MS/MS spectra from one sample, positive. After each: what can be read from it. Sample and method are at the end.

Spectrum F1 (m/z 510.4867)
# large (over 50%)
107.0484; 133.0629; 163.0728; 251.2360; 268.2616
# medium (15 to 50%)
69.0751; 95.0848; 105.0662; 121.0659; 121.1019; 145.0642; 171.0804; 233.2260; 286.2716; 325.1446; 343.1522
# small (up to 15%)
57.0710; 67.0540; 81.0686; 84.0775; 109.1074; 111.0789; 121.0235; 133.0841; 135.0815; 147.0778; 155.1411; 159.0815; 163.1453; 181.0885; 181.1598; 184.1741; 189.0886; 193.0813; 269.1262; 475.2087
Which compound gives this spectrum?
Ion C32H64NO3+, likely [M+H]+ of C32H63NO3; structure open. RT 678 s.

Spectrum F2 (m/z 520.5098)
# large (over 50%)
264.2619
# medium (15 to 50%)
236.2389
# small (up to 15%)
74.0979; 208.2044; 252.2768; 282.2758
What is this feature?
The ion is C34H66NO2+. A better scan would help confirm this. Some main peaks are unassigned, so the spectrum may be mixed. RT 677 s.

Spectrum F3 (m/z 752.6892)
# large (over 50%)
735.6517; 752.6821 [precursor]
# medium (15 to 50%)
185.1279 [C9H17N2O2+]; 407.3627 [C25H47N2O2+]; 425.3735 [C25H49N2O3+]; 717.6318; 717.6517 [C45H85N2O4+ loss of H2O + NH3]; 734.6540
# small (up to 15%)
70.0656 [C4H8N+]; 115.0866 [C5H11N2O+]; 141.0618; 293.2720; 380.3460; 389.3556 [C25H45N2O+]; 442.4089; 477.4124; 495.4113 [C29H55N2O4+]; 675.6715; 693.6834; 699.6520; 735.7053
Which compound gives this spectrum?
Tentative composition C45H90N3O5+. Confidence 0.54. RT 672 s.
Ranked candidates for C45H86N2O5 [M+NH4]+: CCCCCCCCC=CCCCCCCCCCC(=O)OC(CCCCCCCCCCC)CCCCCCCC(=O)NC(CCCN)C(=O)O: 0.21; CCCCCCCCC=CCCCCCCCCCC(=O)OC(CCCCCCCCCCCCCCCCC)CC(=O)NC(CCCN)C(=O)O (in silico): 0.04; not listed: 0.75

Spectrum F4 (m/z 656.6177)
# large (over 50%)
283.2637 [C18H35O2+]; 339.3279 [C22H43O2+]
# medium (15 to 50%)
265.2514 [C18H33O+]; 384.3212; 621.5668; 639.5835
# small (up to 15%)
83.0868 [C6H11+]; 109.1019; 111.1161; 121.1017 [C9H13+]; 122.0954; 123.1213; 135.1176; 137.1380; 149.1309 [C11H17+]; 177.1690; 185.1555 [C11H21O2+]; 191.1868; 213.1851 [C13H25O2+]; 227.2017 [C14H27O2+]; 247.2470; 265.2661; 358.2950 [C20H40NO4+]; 358.3103 [C24H40NO+]; 375.3343; 411.3034; 639.5599; 639.6159
Annotation?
Ion C40H82NO5+, likely [M+NH4]+ of C40H78O5; structure open. Confidence 0.84. RT 672 s.

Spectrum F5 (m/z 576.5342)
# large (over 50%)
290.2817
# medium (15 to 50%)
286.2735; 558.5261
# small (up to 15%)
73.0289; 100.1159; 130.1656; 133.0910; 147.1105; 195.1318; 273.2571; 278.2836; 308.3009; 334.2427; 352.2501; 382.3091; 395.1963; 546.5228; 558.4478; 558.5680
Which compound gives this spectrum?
Precursor loses H2O to 558.5261, CH2O to 546.5228. Formula candidates: C37H70NO3+ 0.90. If right, neutral C37H69NO3, [M+H]+. Under C37H70NO3+: assigned ions: 558.5261 C37H68NO2+, 546.5228 C36H68NO2+, 290.2817 C20H36N+, 286.2735 C17H36NO2+, 278.2836 C19H36N+, 273.2571 C20H33+, 73.0289 C3H5O2+. RT 678 s.

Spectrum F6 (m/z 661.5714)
# large (over 50%)
661.5738 [precursor]
# small (up to 15%)
136.0617; 323.2435; 323.2602 [C20H35O3+]
Identity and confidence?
Ion C40H78NaO5+, likely [M+Na]+ of C40H78O5; structure open. This ion alone may not settle the call. Confidence 0.81. RT 672 s.

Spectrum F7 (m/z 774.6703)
# large (over 50%)
774.6701 [precursor]
# medium (15 to 50%)
665.5966
# small (up to 15%)
74.0973 [C4H12N+]; 163.0776; 184.0731 [C10H11NNaO+]; 355.3010; 367.2919; 384.3233; 401.3563; 412.3559; 429.3968; 464.3689; 534.4030; 534.4336 [C34H57NNaO2+]; 665.5497; 667.5862; 667.6289; 679.6236; 683.5840; 683.6218; 693.6038; 693.6262; 701.6187; 711.6291; 715.6891; 729.5856; 729.6619; 760.6946
Identity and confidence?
Tentative composition C50H89NNaO3+. This ion alone may not settle the call. Confidence 0.63. RT 671 s.

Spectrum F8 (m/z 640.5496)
# large (over 50%)
309.2435 [C19H33O3+]
# medium (15 to 50%)
237.2220 [C16H29O+]; 291.2317 [C19H31O2+]; 605.5187 [C38H69O5+ loss of H2O + NH3]
# small (up to 15%)
95.0858 [C7H11+]; 135.1155; 219.2083; 265.2489; 266.2530; 273.2251; 283.2638 [C18H35O2+]; 284.2611; 311.2791; 336.2343; 359.3224; 566.5607; 605.4913; 605.5453; 622.4404; 622.5678; 640.5550 [precursor]
Annotation?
Ion C38H74NO6+, likely [M+NH4]+ of C38H70O6; structure open. A better scan would help confirm this. Confidence 0.83. RT 674 s.

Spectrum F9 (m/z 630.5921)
# large (over 50%)
358.3130 [C24H40NO+]; 613.5593
# medium (15 to 50%)
105.0702 [C8H9+]; 375.3363 [C24H43N2O+]; 613.5857
# small (up to 15%)
89.0581; 121.1020; 133.0863; 330.2767 [C22H36NO+]; 595.5178; 613.4641; 613.6145
What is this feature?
[M+NH4]+ of C40H72N2O2; a weak lead is CCCCCCCCCCCCCCCC(=O)NCc1cccc(CNC(=O)CCCCCCCCCCCCCCC)c1 or something close to it. Confidence 0.66. RT 673 s.
Ranked candidates for C40H72N2O2 [M+NH4]+: CCCCCCCCCCCCCCCC(=O)NCc1cccc(CNC(=O)CCCCCCCCCCCCCCC)c1: 0.66; not listed: 0.34

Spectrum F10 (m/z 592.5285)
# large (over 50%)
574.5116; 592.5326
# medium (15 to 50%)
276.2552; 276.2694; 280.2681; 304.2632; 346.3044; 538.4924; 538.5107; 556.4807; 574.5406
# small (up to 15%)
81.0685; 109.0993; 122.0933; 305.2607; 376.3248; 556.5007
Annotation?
The ion is C37H70NO4+. A better scan would help confirm this. RT 673 s.

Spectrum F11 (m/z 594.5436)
# large (over 50%)
290.2845 [C20H36N+]; 576.5315 [C37H70NO3+ loss of H2O]
# small (up to 15%)
108.0827; 147.1158 [C11H15+]; 149.1353; 273.2555 [C20H33+]; 273.2693; 286.2770 [C17H36NO2+]; 291.2669; 308.2950 [C20H38NO+]; 324.2889 [C20H38NO2+]; 364.3179 [C23H42NO2+]; 382.3279 [C23H44NO3+]; 546.5081; 558.5106; 558.5363
What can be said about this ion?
Probably Cer 37:2;O3, C37H71NO4, as [M+H]+. Confidence 0.84. RT 678 s.

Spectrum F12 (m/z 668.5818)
# large (over 50%)
650.5708 [C40H76NO5+ loss of H2O]; 668.5813 [precursor]
# small (up to 15%)
276.2293; 313.2561 [C22H33O+]; 330.2677; 382.3842; 384.3185; 384.4063; 385.3334 [C23H45O4+]; 386.3275 [C22H44NO4+]; 386.3526; 387.3367; 387.3613; 401.3491; 403.3763 [C24H51O4+]; 478.4195; 480.3771; 498.4212; 632.5465; 633.5433 [C40H73O5+ loss of H2O + NH3]; 650.6461; 651.5904
Identity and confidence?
Tentative composition C40H78NO6+. Confidence 0.59. RT 675 s.

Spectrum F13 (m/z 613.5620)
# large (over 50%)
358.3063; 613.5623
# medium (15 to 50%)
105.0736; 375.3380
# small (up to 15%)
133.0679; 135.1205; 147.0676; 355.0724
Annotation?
Tentative composition C40H73N2O2+. This ion alone may not settle the call. RT 676 s.

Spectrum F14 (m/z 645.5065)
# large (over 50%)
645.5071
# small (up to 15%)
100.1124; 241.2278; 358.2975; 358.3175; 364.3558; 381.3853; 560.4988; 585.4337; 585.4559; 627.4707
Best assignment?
Tentative composition C38H70NaO6+. This ion alone may not settle the call. RT 675 s.

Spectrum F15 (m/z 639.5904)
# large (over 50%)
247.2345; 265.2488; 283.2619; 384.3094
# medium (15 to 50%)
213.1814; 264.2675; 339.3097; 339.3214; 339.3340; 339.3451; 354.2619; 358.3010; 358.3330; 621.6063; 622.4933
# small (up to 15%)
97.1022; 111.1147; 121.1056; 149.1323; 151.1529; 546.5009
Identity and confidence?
Tentative composition C40H79O5+. A better scan would help confirm this. Some main peaks are unassigned, so the spectrum may be mixed. RT 672 s.

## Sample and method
Source given for the study: unidentified soil organisms
Acquired on: TripleTOF 5600
Sample: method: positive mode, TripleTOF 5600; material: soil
Title: Nitrogen deposition soil samples
